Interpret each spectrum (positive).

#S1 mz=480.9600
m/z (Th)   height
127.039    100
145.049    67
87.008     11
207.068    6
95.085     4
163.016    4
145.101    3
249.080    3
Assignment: Ranked ion formulas (unconfirmed): C11H15O15P2S+, score 0.52. Under C11H15O15P2S+: peaks explained: 207.068 C8H15O4S+, 145.049 C6H9O4+, 127.039 C6H7O3+, 87.008 C3H3O3+. RT 8.4 min.

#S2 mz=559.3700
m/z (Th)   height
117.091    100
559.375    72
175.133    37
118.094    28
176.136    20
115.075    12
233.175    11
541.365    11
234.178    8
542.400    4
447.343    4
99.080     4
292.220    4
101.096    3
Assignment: By mass alone: 117.091 C6H13O2+, 115.075 C6H11O2+. RT 8.4 min.

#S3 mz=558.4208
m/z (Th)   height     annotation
117.091    100        C6H13O2+
175.133    42         C9H19O3+
233.174    14         C12H25O4+
115.075    11         C6H11O2+
99.080     4          C6H11O+
101.096    4
447.346    4
291.216    4
Assignment: [M+NH4]+ of C27H56O10; best candidate, uncertain: PPG (9), CC(O)COC(C)COC(C)COC(C)COC(C)COC(C)COC(C)COC(C)COC(C)CO. Estimated probability 0.67. RT 8.4 min.
Structure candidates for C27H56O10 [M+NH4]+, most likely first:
- PPG (9), CC(O)COC(C)COC(C)COC(C)COC(C)COC(C)COC(C)COC(C)COC(C)CO, p=67%
- something else, p=33%

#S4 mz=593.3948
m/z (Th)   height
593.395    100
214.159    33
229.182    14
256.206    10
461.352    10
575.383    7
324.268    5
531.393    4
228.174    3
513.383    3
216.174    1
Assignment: Ranked ion formulas (unconfirmed): C36H53N2O5+, score 0.88. Under C36H53N2O5+: peaks explained: 575.383 C36H51N2O4+, 531.393 C35H51N2O2+, 513.383 C35H49N2O+, 461.352 C31H45N2O+, 324.268 C23H34N+, 256.206 C18H26N+, 228.174 C16H22N+, 216.174 C15H22N+, 214.159 C15H20N+. Mass differences fit H2O to 575.383, C5H8O4 to 461.352. RT 8.5 min.

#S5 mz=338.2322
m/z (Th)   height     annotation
338.234    100        C19H32NO4+ precursor
321.169    89
119.086    71         C9H11+
109.065    68         C7H9O+
107.085    57         C8H11+
109.101    57         C8H13+
303.194    52         C19H27O3+
303.158    49
95.085     49         C7H11+
320.222    45         C19H30NO3+
93.070     39         C7H9+
145.101    37         C11H13+
321.205    36         C19H29O4+
275.164    36         C17H23O3+
175.112    35         C12H15O+
135.117    35         C10H15+
261.148    33         C16H21O3+
159.117    32         C12H15+
133.101    32         C10H13+
215.179    31         C16H23+
285.184    31         C19H25O2+
121.101    31         C9H13+
81.070     31         C6H9+
173.133    30         C13H17+
137.096    29         C9H13O+
201.126    27
149.096    27         C10H13O+
177.091    27         C11H13O2+
Assignment: Ion formula C19H32NO4+; adduct and structure open. Estimated probability 0.99. RT 8.5 min.

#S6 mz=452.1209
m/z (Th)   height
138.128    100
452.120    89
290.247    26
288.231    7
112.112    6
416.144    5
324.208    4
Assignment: By mass alone: 138.128 C9H16N+, 112.112 C7H14N+. RT 8.5 min.

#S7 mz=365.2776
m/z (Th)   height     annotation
125.096    100        C8H13O+
107.085    48         C8H11+
365.275    34         C19H38N2NaO3+ precursor
307.271    21         C17H36N2NaO+
347.185    15
262.213    14         C15H29NNaO+
109.101    12         C8H13+
121.101    12         C9H13+
119.086    11         C9H11+
95.086     11         C7H11+
83.049     11         C5H7O+
126.052    11         C4H9NNaO2+
159.117    11         C12H15+
109.065    10         C7H9O+
81.070     10         C6H9+
319.143    10
157.101    10         C12H13+
348.186    10
145.101    9          C11H13+
95.049     9          C6H7O+
105.070    9          C8H9+
133.101    9          C10H13+
123.081    9          C8H11O+
240.232    8          C15H30NO+
330.176    8
171.118    8
149.096    8          C10H13O+
178.098    8
Assignment: Tentatively Lauramidopropyl betaine, CCCCCCCCCCCC(=O)NCCC[N+](C)(C)CC(=O)[O-] or a related isomer (C19H38N2O3, [M+Na]+). A better scan would help confirm this. Estimated probability 0.63. RT 8.5 min.
Structure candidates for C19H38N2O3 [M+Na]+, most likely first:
- Lauramidopropyl betaine, CCCCCCCCCCCC(=O)NCCC[N+](C)(C)CC(=O)[O-], p=63%
- something else, p=37%

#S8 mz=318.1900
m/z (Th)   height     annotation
113.059    100        C6H9O2+
301.179    25
283.169    22
283.133    20
301.143    18
300.165    14
95.085     12         C7H11+
277.141    11
300.199    11
145.101    11         C11H13+
255.173    10
237.127    9
255.139    8
121.101    8          C9H13+
81.070     5          C6H9+
119.085    5          C9H11+
183.116    5          C14H15+
254.160    5          C10H24NO6+
109.101    4          C8H13+
111.080    4          C7H11O+
282.154    4
147.117    4          C11H15+
159.117    4
135.080    4
83.049     4
93.070     4
155.105    4
199.112    4
Assignment: Likely formula C15H24O6 ([M+NH4]+, ion C15H28NO6+). A better scan would help confirm this. Estimated probability 0.82. RT 8.6 min.

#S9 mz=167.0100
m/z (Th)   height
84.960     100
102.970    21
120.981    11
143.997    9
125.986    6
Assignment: Probably not a sample metabolite as such: calcium adduct ion, CaC3H8N2O2Na+. Estimated probability 0.86. RT 8.6 min.

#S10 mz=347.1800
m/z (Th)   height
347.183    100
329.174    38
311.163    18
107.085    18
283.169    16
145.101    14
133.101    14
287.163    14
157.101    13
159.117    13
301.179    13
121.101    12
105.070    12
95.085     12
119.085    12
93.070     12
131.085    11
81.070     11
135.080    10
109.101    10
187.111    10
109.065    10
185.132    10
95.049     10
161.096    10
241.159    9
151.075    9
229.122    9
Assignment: By mass alone: 159.117 C12H15+, 157.101 C12H13+, 151.075 C9H11O2+, 145.101 C11H13+, 135.080 C9H11O+, 133.101 C10H13+, 131.085 C10H11+, 121.101 C9H13+, 119.085 C9H11+, 109.101 C8H13+, 109.065 C7H9O+, 107.085 C8H11+, 105.070 C8H9+, 95.085 C7H11+, 95.049 C6H7O+, 93.070 C7H9+, 81.070 C6H9+. RT 8.6 min.

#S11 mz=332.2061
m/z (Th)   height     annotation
314.211    100
315.159    78
246.147    64
297.149    56
105.070    49         C8H9+
95.086     45         C7H11+
113.059    44         C6H9O2+
191.106    38
145.101    37         C11H13+
119.086    36         C9H11+
297.185    35
109.101    34         C8H13+
93.070     34         C7H9+
315.195    34
109.065    32         C7H9O+
107.085    31         C8H11+
121.101    30         C9H13+
314.179    29
269.154    28
85.065     27         C5H9O+
91.054     27         C7H7+
97.065     27         C6H9O+
248.164    27         C15H22NO2+
81.070     27         C6H9+
159.116    25         C12H15+
135.080    25         C9H11O+
79.054     25         C6H7+
131.085    24         C10H11+
Assignment: Ion formula probably C16H30NO6+. This spectrum alone may not be enough to confirm it. Estimated probability 0.61. RT 8.6 min.

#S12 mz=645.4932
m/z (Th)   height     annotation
95.085     100        C7H11+
81.070     87         C6H9+
121.101    84         C9H13+
135.117    69         C10H15+
109.101    54         C8H13+
105.070    46         C8H9+
93.070     46         C7H9+
149.132    44         C11H17+
519.419    43
369.351    42
133.101    41         C10H13+
107.085    41         C8H11+
387.362    36
537.430    36
131.085    34         C10H11+
147.117    34         C11H15+
145.101    34         C11H13+
119.085    32         C9H11+
123.117    30         C9H15+
79.054     29         C6H7+
161.132    25         C12H17+
163.148    24         C12H19+
171.117    22         C13H15+
91.054     22         C7H7+
159.117    21         C12H15+
125.060    20         C7H9O2+
175.148    20         C13H19+
83.086     18         C6H11+
Assignment: Ion formula probably C36H69O9+. This ion alone may not settle the call. Estimated probability 0.74. RT 8.6 min.

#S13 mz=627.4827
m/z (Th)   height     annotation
95.085     100        C7H11+
81.070     95         C6H9+
121.101    87         C9H13+
135.117    66         C10H15+
109.101    61         C8H13+
105.070    54         C8H9+
519.418    48
93.070     46         C7H9+
133.101    45         C10H13+
107.085    44         C8H11+
149.132    43         C11H17+
369.351    41
145.101    40         C11H13+
387.362    38         C27H47O+
131.085    38         C10H11+
147.117    38         C11H15+
119.085    37         C9H11+
537.430    37         C36H57O3+
79.054     34         C6H7+
123.117    32         C9H15+
161.132    31         C12H17+
159.117    29         C12H15+
91.054     28         C7H7+
175.148    27         C13H19+
171.117    23         C13H15+
163.148    20         C12H19+
185.132    20         C14H17+
189.163    19         C14H21+
Assignment: Likely formula C36H66O8 ([M+H]+, ion C36H67O8+). Estimated probability 0.84. RT 8.6 min.

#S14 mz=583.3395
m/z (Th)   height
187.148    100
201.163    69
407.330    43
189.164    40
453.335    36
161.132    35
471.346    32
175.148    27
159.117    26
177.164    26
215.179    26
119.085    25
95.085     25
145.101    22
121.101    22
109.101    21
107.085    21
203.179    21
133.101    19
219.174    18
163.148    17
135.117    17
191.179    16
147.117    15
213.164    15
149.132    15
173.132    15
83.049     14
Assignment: Ranked ion formulas (unconfirmed): C31H52O8P+, score 0.25. By mass alone: 173.132 C13H17+, 163.148 C12H19+, 161.132 C12H17+, 159.117 C12H15+, 149.132 C11H17+, 147.117 C11H15+, 145.101 C11H13+, 135.117 C10H15+, 133.101 C10H13+, 121.101 C9H13+, 119.085 C9H11+, 109.101 C8H13+, 107.085 C8H11+, 95.085 C7H11+, 83.049 C5H7O+. RT 8.6 min.

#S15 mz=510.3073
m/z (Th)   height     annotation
492.296    100        C27H42NO7+
474.284    62         C27H40NO6+
121.065    46         C8H9O+
510.309    43         C27H44NO8+ precursor
456.273    37         C27H38NO5+
107.085    36         C8H11+
135.080    35         C9H11O+
93.070     34         C7H9+
133.101    26         C10H13+
159.117    26         C12H15+
105.070    26         C8H9+
119.086    24         C9H11+
95.085     24         C7H11+
109.101    23         C8H13+
81.070     22         C6H9+
438.266    21
153.091    20         C9H13O2+
95.049     20         C6H7O+
121.101    19         C9H13+
171.116    19         C13H15+
145.101    18         C11H13+
131.086    18         C10H11+
161.096    18         C11H13O+
109.065    18         C7H9O+
157.102    17         C12H13+
143.085    15         C11H11+
91.054     15         C7H7+
205.123    15         C13H17O2+
Assignment: Likely formula C27H43NO8 ([M+H]+, ion C27H44NO8+). Estimated probability 0.72. RT 8.6 min.

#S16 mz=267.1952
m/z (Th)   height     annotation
193.122    100        C12H17O2+
123.080    60         C8H11O+
249.148    49
235.133    45
207.138    42         C13H19O2+
95.085     38         C7H11+
109.065    38         C7H9O+
181.086    36         C10H13O3+
151.112    33         C10H15O+
249.185    32         C16H25O2+
119.085    32         C9H11+
81.070     31         C6H9+
107.085    31         C8H11+
147.117    29         C11H15+
105.070    29         C8H9+
93.070     27         C7H9+
231.138    26
133.101    25         C10H13+
165.127    25         C11H17O+
221.154    24         C14H21O2+
189.127    24         C13H17O+
121.101    24         C9H13+
109.101    23         C8H13+
137.096    22         C9H13O+
139.075    21         C8H11O2+
149.096    21         C10H13O+
121.065    20         C8H9O+
175.112    19
Assignment: Likely formula C16H26O3 ([M+H]+, ion C16H27O3+). Estimated probability 0.83. RT 8.7 min.
Structure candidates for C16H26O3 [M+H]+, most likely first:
- 5-Butyl-2-furanoctanoic acid, CCCCc1ccc(CCCCCCCC(=O)O)o1, p=6%
- 3,4-Dimethyl-5-propyl-2-furanheptanoic acid, CCCc1oc(CCCCCCC(=O)O)c(C)c1C, p=6%
- something else, p=88%

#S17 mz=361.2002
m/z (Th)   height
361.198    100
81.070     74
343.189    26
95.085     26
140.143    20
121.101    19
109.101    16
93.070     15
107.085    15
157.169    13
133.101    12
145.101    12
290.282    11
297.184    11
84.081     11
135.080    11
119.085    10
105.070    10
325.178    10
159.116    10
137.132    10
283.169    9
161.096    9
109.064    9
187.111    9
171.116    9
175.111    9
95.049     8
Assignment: Mass differences fit H2O to 343.189, 2 H2O to 325.178, CH2O2 + H2O to 297.184. By mass alone: 171.116 C13H15+, 159.116 C12H15+, 157.169 C9H21N2+, 145.101 C11H13+, 140.143 C9H18N+, 137.132 C10H17+, 135.080 C9H11O+, 133.101 C10H13+, 121.101 C9H13+, 119.085 C9H11+, 109.101 C8H13+, 109.064 C7H9O+, 107.085 C8H11+, 105.070 C8H9+, 95.085 C7H11+, 95.049 C6H7O+, 93.070 C7H9+, 84.081 C5H10N+, 81.070 C6H9+. RT 8.8 min.

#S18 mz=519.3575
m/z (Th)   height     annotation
475.367    100        C32H47N2O+
519.357    53         C33H47N2O3+ precursor
214.159    20         C15H20N+
229.182    12         C16H23N+•
256.205    8          C18H26N+
324.268    4          C23H34N+
Assignment: Likely formula C33H46N2O3 ([M+H]+, ion C33H47N2O3+). Estimated probability 0.73. RT 8.8 min.

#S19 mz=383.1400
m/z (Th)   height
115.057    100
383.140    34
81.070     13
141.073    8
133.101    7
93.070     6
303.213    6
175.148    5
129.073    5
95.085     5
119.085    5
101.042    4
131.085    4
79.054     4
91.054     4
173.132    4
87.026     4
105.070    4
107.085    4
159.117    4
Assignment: By mass alone: 133.101 C10H13+, 93.070 C7H9+, 81.070 C6H9+. RT 8.8 min.
